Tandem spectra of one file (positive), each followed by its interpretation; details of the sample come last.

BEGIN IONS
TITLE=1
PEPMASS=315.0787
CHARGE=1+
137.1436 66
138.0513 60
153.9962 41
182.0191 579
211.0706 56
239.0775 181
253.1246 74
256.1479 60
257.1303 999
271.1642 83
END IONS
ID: Tentative composition C10H16N2NaO8+. A better scan would help confirm this. Some main peaks are unassigned, so the spectrum may be mixed. Retention 2.8 min.

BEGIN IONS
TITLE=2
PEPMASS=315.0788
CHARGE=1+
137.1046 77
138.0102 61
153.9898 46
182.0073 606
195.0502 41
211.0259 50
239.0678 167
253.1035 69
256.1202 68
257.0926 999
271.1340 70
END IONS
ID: Tentative composition C10H16N2NaO8+. A better scan would help confirm this. Some main peaks are unassigned, so the spectrum may be mixed. Retention 2.8 min.

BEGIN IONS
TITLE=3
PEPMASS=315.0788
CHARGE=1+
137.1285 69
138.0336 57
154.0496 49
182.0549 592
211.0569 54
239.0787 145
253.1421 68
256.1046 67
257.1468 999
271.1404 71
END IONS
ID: Tentative composition C10H16N2NaO8+. A better scan would help confirm this. Some main peaks are unassigned, so the spectrum may be mixed. Retention 2.8 min.

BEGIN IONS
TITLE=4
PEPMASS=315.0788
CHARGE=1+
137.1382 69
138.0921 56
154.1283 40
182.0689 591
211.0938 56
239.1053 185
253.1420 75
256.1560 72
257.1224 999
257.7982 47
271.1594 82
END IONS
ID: Tentative composition C10H16N2NaO8+. A better scan would help confirm this. Some main peaks are unassigned, so the spectrum may be mixed. Retention 2.7 min.

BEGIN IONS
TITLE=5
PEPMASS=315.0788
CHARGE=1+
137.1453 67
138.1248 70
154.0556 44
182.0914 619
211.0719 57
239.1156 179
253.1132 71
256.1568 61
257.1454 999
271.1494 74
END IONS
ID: Composition C10H16N2NaO8+; not identified further. A better scan would help confirm this. Some main peaks are unassigned, so the spectrum may be mixed. Retention 2.7 min.

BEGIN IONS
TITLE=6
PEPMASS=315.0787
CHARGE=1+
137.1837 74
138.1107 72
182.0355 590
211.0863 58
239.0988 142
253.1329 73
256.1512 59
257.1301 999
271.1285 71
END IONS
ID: Tentative composition C10H16N2NaO8+. A better scan would help confirm this. Some main peaks are unassigned, so the spectrum may be mixed. Retention 2.8 min.

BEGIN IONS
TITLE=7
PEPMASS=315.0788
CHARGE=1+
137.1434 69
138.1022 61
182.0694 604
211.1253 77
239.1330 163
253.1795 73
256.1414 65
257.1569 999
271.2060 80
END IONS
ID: Tentative composition C10H16N2NaO8+. A better scan would help confirm this. Some main peaks are unassigned, so the spectrum may be mixed. Retention 2.7 min.

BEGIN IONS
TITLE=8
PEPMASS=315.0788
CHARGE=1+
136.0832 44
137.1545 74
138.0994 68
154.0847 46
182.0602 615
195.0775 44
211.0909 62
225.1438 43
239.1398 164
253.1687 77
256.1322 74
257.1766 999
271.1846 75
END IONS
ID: Tentative composition C10H16N2NaO8+. A better scan would help confirm this. Some main peaks are unassigned, so the spectrum may be mixed. Retention 2.8 min.

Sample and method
Species: Homo sapiens
Instrument: LTQ Orbitrap Velos (Thermo Scientific)
Material: maternal plasma
Project: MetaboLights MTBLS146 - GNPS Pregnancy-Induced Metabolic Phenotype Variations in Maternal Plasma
Keywords: Homo sapiens
